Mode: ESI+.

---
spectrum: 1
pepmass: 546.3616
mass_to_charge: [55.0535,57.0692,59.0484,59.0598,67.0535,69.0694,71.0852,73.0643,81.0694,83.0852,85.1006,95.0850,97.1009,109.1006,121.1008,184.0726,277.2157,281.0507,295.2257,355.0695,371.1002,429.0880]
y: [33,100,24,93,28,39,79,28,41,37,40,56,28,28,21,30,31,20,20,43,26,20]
Low-mass fragments fit 121.1008 C9H13+, 97.1009 C7H13+, 83.0852 C6H11+, 71.0852 C5H11+. RT = 935 s

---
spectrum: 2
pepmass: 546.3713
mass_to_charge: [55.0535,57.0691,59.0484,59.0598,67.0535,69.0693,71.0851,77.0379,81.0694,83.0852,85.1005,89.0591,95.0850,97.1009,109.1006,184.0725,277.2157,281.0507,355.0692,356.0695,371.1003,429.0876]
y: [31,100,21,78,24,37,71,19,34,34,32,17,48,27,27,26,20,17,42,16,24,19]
Low-mass fragments fit 97.1009 C7H13+, 83.0852 C6H11+, 71.0851 C5H11+. RT = 934 s

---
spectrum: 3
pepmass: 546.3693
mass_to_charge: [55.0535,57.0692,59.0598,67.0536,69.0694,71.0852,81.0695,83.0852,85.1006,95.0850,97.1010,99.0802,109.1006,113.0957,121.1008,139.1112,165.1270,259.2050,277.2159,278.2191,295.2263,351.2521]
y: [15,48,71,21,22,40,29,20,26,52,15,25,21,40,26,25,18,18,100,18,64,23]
Low-mass fragments fit 165.1270 C11H17O+, 121.1008 C9H13+, 113.0957 C7H13O+, 99.0802 C6H11O+, 97.1010 C7H13+, 83.0852 C6H11+, 81.0695 C6H9+, 71.0852 C5H11+. RT = 938 s

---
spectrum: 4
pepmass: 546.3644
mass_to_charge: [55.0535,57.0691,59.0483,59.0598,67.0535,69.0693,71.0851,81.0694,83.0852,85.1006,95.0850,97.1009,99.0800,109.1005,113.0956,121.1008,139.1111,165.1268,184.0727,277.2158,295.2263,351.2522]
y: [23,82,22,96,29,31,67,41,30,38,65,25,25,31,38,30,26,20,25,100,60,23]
annotation: ["C4H7+","C4H9+","C3H7O+",null,"C5H7+","C5H9+","C5H11+","C6H9+","C6H11+","C6H13+","C7H11+","C7H13+","C6H11O+","C8H13+","C7H13O+","C9H13+","C9H15O+","C11H17O+","C9H12O4+•","C18H29O2+","C18H31O3+",null]
Ion formula probably C25H56NO9S+. This spectrum alone may not be enough to confirm it. RT = 940 s.
Structure candidates for C25H52O9S [M+NH4]+, most likely first: CCCCCCCCCCCCCCCOCCOCCOCCOCCOCCOS(=O)(=O)O 0.37; something else 0.63

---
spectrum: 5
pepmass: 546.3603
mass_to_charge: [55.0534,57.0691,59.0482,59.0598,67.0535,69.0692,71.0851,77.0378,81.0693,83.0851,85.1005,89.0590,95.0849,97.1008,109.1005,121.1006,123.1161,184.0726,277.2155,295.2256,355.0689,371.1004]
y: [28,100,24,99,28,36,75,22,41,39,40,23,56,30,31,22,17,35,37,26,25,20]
Low-mass fragments fit 97.1008 C7H13+. RT = 942 s

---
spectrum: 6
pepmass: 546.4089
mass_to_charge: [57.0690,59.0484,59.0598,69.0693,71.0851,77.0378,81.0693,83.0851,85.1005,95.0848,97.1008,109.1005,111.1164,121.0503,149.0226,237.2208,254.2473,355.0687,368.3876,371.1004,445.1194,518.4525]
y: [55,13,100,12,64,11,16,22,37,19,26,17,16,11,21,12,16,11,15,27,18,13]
Low-mass fragments fit 97.1008 C7H13+, 83.0851 C6H11+. RT = 934 s

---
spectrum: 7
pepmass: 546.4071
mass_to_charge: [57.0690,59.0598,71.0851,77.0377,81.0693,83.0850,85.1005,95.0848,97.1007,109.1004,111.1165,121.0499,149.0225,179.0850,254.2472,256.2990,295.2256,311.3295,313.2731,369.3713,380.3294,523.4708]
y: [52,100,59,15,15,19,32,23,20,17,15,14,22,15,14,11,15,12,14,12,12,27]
Low-mass fragments fit 111.1165 C8H15+. RT = 941 s

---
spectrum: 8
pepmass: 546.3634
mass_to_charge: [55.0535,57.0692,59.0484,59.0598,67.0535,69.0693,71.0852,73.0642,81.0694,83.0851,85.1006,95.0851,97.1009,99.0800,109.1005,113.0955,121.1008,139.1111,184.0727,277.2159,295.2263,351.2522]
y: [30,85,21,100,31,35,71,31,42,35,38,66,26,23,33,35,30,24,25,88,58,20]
Low-mass fragments fit 97.1009 C7H13+, 83.0851 C6H11+, 71.0852 C5H11+. RT = 936 s

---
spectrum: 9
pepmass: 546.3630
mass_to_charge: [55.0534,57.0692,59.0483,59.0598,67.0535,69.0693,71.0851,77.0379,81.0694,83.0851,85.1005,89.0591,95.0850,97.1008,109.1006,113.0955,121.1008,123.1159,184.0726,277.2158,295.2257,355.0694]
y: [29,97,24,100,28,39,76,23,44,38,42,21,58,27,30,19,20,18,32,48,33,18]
Low-mass fragments fit 97.1008 C7H13+, 83.0851 C6H11+, 71.0851 C5H11+. RT = 942 s

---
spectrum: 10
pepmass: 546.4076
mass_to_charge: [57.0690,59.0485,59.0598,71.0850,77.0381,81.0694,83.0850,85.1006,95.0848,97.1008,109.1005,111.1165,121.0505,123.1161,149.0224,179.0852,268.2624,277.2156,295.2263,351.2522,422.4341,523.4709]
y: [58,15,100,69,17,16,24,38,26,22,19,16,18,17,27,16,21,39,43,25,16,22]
Low-mass fragments fit 111.1165 C8H15+, 97.1008 C7H13+. RT = 939 s

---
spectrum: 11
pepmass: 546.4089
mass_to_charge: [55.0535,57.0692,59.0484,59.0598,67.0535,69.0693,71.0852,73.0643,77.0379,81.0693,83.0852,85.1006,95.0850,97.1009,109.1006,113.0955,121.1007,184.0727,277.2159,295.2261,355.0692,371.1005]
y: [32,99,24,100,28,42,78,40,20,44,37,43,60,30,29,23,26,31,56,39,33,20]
Low-mass fragments fit 97.1009 C7H13+, 83.0852 C6H11+, 71.0852 C5H11+. RT = 935 s

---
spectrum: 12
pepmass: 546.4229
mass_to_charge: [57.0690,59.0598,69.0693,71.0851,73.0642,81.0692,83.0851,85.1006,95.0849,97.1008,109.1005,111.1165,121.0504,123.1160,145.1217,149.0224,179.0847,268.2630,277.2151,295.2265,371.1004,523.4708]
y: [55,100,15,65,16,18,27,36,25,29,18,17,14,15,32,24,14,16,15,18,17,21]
Low-mass fragments fit 111.1165 C8H15+, 97.1008 C7H13+, 83.0851 C6H11+. RT = 936 s

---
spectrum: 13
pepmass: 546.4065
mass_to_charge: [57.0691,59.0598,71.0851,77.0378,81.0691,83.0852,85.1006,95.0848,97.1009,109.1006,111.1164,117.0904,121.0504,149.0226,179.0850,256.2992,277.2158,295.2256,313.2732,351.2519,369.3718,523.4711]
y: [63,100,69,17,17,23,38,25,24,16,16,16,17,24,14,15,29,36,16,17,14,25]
Low-mass fragments fit 97.1009 C7H13+, 83.0852 C6H11+, 71.0851 C5H11+. RT = 940 s

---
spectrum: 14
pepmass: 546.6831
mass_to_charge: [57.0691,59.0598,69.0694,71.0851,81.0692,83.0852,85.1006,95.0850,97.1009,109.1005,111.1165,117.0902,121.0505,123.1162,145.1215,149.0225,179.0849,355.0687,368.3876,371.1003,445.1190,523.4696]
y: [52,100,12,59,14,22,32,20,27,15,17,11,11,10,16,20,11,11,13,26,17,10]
Low-mass fragments fit 111.1165 C8H15+, 97.1009 C7H13+, 83.0852 C6H11+. RT = 934 s

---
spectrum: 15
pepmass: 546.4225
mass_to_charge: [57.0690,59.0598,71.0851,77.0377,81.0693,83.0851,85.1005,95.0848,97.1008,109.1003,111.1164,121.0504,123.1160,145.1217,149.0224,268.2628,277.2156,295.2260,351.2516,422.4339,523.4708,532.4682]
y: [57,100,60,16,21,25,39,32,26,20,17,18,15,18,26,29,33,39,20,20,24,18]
Low-mass fragments fit 111.1164 C8H15+, 97.1008 C7H13+. RT = 937 s

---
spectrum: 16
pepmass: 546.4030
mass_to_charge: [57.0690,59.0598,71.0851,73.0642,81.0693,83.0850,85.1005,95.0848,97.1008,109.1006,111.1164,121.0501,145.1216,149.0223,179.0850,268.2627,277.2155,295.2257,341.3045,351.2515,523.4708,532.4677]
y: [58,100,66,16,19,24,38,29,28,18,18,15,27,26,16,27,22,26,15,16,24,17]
Low-mass fragments fit 71.0851 C5H11+. RT = 937 s

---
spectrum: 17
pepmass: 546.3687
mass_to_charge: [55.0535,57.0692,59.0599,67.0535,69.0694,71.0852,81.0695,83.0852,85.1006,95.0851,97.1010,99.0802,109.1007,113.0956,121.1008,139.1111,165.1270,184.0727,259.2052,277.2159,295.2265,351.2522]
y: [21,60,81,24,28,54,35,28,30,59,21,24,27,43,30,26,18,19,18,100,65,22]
annotation: ["C4H7+","C4H9+",null,"C5H7+","C5H9+","C5H11+","C6H9+","C6H11+","C6H13+","C7H11+","C7H13+","C6H11O+","C8H13+","C7H13O+","C9H13+","C9H15O+","C11H17O+","C9H12O4+•","C18H27O+","C18H29O2+","C18H31O3+",null]
Ion formula probably C25H56NO9S+. This spectrum alone may not be enough to confirm it. RT = 937 s.
Structure candidates for C25H52O9S [M+NH4]+, most likely first: CCCCCCCCCCCCCCCOCCOCCOCCOCCOCCOS(=O)(=O)O 0.44; something else 0.56

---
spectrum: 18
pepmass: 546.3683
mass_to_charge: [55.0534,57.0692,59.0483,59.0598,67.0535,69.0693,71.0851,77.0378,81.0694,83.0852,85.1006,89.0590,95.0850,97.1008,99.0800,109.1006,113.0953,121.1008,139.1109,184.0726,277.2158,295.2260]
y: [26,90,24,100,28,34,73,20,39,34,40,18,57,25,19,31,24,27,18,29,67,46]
annotation: ["C4H7+","C4H9+","C3H7O+",null,"C5H7+","C5H9+","C5H11+","C6H5+","C6H9+","C6H11+","C6H13+","C4H9O2+","C7H11+","C7H13+","C6H11O+","C8H13+","C7H13O+","C9H13+","C9H15O+","C9H12O4+•","C18H29O2+",null]
Ion formula probably C25H56NO9S+. This spectrum alone may not be enough to confirm it. RT = 941 s.
Structure candidates for C25H52O9S [M+NH4]+, most likely first: CCCCCCCCCCCCCCCOCCOCCOCCOCCOCCOS(=O)(=O)O 0.37; something else 0.63

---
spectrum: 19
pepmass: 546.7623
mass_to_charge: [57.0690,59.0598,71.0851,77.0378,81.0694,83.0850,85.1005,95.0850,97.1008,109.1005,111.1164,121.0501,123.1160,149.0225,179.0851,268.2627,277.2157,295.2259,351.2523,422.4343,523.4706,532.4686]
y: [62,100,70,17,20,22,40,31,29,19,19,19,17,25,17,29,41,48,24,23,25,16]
Low-mass fragments fit 97.1008 C7H13+, 71.0851 C5H11+. RT = 938 s

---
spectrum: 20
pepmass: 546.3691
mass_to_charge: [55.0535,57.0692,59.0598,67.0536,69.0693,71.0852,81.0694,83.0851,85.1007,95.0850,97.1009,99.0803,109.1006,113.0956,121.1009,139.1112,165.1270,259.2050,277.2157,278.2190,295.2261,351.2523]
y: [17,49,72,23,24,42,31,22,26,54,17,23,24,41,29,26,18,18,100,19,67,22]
Low-mass fragments fit 165.1270 C11H17O+, 121.1009 C9H13+, 99.0803 C6H11O+, 97.1009 C7H13+, 83.0851 C6H11+, 71.0852 C5H11+. RT = 938 s

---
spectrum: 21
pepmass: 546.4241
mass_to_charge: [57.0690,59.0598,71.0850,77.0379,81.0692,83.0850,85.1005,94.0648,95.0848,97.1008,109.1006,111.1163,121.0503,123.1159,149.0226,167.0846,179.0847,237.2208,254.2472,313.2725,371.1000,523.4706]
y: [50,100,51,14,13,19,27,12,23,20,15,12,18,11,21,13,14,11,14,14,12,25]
Low-mass fragments fit 97.1008 C7H13+, 94.0648 C6H8N+. RT = 942 s

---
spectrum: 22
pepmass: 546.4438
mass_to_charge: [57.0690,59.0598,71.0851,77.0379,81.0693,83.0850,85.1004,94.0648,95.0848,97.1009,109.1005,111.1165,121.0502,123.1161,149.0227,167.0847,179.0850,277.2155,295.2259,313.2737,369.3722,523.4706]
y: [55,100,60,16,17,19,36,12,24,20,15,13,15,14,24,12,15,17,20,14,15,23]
Low-mass fragments fit 111.1165 C8H15+, 97.1009 C7H13+, 94.0648 C6H8N+. RT = 940 s

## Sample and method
Organism listed for the study: Water
Preparation in this study: Passive sampler HLB disks freeze-dried, spiked with isotope-labelled standards, extracted with acetone, exchanged to methanol; reversed-phase LC-HRMS, pre-defined or in-house method.
Study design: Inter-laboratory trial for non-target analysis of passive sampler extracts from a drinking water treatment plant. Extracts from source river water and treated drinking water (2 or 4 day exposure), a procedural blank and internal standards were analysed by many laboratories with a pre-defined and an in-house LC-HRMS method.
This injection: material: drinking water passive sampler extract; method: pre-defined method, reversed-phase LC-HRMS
